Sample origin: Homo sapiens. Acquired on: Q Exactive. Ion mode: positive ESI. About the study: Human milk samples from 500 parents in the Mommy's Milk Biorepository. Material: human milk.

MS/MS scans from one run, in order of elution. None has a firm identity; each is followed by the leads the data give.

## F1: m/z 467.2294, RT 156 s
55.0548 (2)
72.0811 (56) [C4H10N+]
73.0844 (2)
86.0965 (2)
99.0918 (8) [C5H11N2+]
127.0867 (100) [C6H11N2O+]
128.0900 (6)
130.0652 (8) [C9H8N+]
132.0809 (16) [C9H10N+]
136.0757 (3)
144.0809 (4) [C10H10N+]
159.0919 (29) [C10H11N2+]
160.0951 (3)
170.0603 (3)
187.0867 (35) [C11H11N2O+]
188.0901 (4)
213.1387 (5) [C14H17N2+]
241.1339 (3)
258.1603 (34) [C15H20N3O+]
259.1640 (5)
286.1552 (37) [C16H20N3O2+]
287.1585 (8)
351.1344 (7) [C20H19N2O4+]
368.1606 (5) [C20H22N3O4+]
-> [M+H]+ of C25H30N4O5; probably CC(C)C(N)C(=O)NC(Cc1c[nH]c2ccccc12)C(=O)NC(Cc1ccc(O)cc1)C(=O)O or a near isomer. Confidence 0.73.
Candidates for C25H30N4O5 [M+H]+, with the chance of each: CC(C)C(N)C(=O)NC(Cc1c[nH]c2ccccc12)C(=O)NC(Cc1ccc(O)cc1)C(=O)O (73%) | other (27%)

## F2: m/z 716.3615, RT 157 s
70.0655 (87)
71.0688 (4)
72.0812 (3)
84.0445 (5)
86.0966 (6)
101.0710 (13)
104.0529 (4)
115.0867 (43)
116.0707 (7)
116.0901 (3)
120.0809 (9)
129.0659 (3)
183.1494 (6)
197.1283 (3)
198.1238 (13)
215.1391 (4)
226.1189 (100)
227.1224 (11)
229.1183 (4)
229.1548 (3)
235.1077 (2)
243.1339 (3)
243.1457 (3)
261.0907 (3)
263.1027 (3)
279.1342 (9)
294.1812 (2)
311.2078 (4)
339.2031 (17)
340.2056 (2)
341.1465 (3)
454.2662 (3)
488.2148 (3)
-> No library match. No formula scored well. Low-mass fragments fit 120.0809 C8H10N+, 116.0707 C5H10NO2+, 115.0867 C5H11N2O+, 101.0710 C4H9N2O+, 86.0966 C5H12N+, 84.0445 C4H6NO+, 70.0655 C4H8N+. Possible markers: 70.0655 (proline immonium).

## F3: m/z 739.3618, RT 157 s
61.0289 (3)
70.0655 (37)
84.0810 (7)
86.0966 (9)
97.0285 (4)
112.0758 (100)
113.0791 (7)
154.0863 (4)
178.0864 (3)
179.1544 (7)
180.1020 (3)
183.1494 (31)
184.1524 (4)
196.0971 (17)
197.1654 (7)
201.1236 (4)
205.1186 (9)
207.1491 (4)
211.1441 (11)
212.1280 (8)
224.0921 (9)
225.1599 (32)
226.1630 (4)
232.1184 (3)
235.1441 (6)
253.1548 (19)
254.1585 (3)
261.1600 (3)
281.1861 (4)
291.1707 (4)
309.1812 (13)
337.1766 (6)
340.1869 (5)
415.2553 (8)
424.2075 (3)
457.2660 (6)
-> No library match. Tentative formulas, best first: C31H55N4O16+, score 0.24. Low-mass fragments fit 112.0758 C6H10NO+, 86.0966 C5H12N+, 84.0810 C5H10N+, 70.0655 C4H8N+. Possible markers: 70.0655 (proline immonium).
